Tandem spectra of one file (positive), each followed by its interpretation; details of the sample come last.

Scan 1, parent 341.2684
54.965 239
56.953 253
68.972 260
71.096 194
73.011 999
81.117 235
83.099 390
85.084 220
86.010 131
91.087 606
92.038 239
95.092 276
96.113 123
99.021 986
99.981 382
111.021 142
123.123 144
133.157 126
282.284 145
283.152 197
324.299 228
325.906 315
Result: Best ion formula, uncertain: C20H37O4+. A better scan would help confirm this. Much of the strong signal is not assigned to this ion. RT = 15.7 min

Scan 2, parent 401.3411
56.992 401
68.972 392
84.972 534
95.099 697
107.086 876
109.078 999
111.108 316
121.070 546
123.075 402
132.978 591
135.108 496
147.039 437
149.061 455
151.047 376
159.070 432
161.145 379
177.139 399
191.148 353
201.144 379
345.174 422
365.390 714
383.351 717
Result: Best ion formula, uncertain: C27H45O2+. Much of the strong signal is not assigned to this ion. RT = 15.6 min

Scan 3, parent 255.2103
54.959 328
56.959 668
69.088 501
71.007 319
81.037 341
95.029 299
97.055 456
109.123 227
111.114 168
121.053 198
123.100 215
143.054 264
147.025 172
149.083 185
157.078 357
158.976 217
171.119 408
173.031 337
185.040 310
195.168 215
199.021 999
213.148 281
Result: Formula: undetermined. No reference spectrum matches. RT = 15.6 min

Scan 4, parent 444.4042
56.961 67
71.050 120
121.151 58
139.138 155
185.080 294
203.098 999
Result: Best ion formula, uncertain: C26H54NO4+. A better scan would help confirm this. Much of the strong signal is not assigned to this ion. RT = 15.5 min

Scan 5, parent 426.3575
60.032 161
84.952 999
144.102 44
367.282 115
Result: Ion formula C25H48NO4+; adduct and structure open. A better scan would help confirm this. RT = 15.6 min

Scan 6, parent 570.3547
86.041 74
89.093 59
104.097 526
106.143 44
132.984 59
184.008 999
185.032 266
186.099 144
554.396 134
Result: Ion formula C30H53NO7P+; adduct and structure open. A better scan would help confirm this. RT = 15.6 min

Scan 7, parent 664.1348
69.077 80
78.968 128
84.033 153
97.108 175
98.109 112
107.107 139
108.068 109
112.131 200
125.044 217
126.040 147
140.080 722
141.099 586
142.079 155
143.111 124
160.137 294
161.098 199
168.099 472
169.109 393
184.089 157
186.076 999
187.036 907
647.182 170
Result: Formula: undetermined. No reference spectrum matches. RT = 15.6 min

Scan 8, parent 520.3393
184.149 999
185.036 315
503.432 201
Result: Ion formula C26H51NO7P+; adduct and structure open. A better scan would help confirm this. Much of the strong signal is not assigned to this ion. RT = 15.6 min

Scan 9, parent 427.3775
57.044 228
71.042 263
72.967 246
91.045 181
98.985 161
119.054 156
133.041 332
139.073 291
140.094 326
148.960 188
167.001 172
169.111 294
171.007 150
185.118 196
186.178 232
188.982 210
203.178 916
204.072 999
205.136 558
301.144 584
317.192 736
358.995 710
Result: Best ion formula, uncertain: C26H51O4+. A better scan would help confirm this. Much of the strong signal is not assigned to this ion. RT = 15.5 min

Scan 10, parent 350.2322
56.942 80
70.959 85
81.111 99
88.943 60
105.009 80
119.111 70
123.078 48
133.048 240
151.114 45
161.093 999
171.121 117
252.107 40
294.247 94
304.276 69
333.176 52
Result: Best ion formula, uncertain: C20H32NO4+. Much of the strong signal is not assigned to this ion. RT = 15.6 min

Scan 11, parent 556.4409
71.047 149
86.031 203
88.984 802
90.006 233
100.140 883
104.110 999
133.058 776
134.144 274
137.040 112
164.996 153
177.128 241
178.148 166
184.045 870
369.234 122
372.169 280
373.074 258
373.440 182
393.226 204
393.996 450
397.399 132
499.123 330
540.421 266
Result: Best ion formula, uncertain: C28H62NO9+. A better scan would help confirm this. Much of the strong signal is not assigned to this ion. RT = 15.6 min

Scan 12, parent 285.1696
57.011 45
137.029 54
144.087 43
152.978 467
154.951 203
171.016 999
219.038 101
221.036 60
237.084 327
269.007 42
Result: Best ion formula, uncertain: C15H25O5+. A better scan would help confirm this. Much of the strong signal is not assigned to this ion. RT = 15.5 min

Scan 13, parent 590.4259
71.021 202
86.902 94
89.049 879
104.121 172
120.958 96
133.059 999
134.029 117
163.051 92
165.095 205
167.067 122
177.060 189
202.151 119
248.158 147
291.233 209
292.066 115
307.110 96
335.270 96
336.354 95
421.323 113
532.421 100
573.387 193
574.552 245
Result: Ion formula C31H60NO9+; adduct and structure open. A better scan would help confirm this. Much of the strong signal is not assigned to this ion. RT = 15.6 min

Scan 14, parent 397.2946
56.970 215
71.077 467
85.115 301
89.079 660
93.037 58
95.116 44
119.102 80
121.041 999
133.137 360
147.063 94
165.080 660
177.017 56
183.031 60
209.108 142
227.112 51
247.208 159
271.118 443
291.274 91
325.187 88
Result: Ion formula C23H41O5+; adduct and structure open. A better scan would help confirm this. Much of the strong signal is not assigned to this ion. RT = 15.5 min

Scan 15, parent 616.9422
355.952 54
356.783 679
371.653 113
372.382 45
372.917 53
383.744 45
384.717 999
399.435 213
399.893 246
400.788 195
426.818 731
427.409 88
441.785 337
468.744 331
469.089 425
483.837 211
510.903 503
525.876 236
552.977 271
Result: Likely inorganic or metal-containing ion. (p = 0.65). RT = 15.6 min

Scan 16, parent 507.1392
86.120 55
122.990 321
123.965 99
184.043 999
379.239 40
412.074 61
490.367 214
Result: Candidate ion formulas, none certain: C28H28O5PS+ (51% of fragment height). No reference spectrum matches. RT = 15.6 min

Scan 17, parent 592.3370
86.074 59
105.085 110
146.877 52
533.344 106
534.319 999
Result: Ion formula C30H52NNaO7P+; adduct and structure open. A better scan would help confirm this. Much of the strong signal is not assigned to this ion. RT = 15.6 min

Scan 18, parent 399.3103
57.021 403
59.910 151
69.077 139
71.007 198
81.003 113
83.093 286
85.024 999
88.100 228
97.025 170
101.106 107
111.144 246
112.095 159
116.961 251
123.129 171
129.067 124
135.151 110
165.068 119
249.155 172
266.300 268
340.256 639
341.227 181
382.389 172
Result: Ion formula C23H43O5+; adduct and structure open. A better scan would help confirm this. Much of the strong signal is not assigned to this ion. RT = 15.7 min

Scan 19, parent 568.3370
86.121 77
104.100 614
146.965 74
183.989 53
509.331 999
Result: Ion formula C28H52NNaO7P+; adduct and structure open. A better scan would help confirm this. RT = 15.6 min

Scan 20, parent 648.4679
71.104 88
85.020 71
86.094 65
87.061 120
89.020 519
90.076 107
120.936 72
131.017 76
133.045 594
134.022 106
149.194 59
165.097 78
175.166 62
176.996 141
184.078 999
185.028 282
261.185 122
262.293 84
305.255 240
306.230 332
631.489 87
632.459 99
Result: Ion formula C34H66NO10+; adduct and structure open. A better scan would help confirm this. Much of the strong signal is not assigned to this ion. RT = 15.6 min

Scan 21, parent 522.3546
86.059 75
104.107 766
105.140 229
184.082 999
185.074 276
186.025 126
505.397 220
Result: Best ion formula, uncertain: C26H53NO7P+. RT = 15.6 min

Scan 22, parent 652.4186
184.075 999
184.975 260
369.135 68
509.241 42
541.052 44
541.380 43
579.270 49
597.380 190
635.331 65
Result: Likely the lipid PS 26:0 (C32H62NO10P, [M+H]+). (p = 0.74). RT = 15.7 min.
Annotated peaks: m/z 184.075 C12H10NO+

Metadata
Source: Homo sapiens
MS platform: Orbitrap Eclipse
Material: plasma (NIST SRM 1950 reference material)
Method: MS/MS in quadrupole linear ion trap
Data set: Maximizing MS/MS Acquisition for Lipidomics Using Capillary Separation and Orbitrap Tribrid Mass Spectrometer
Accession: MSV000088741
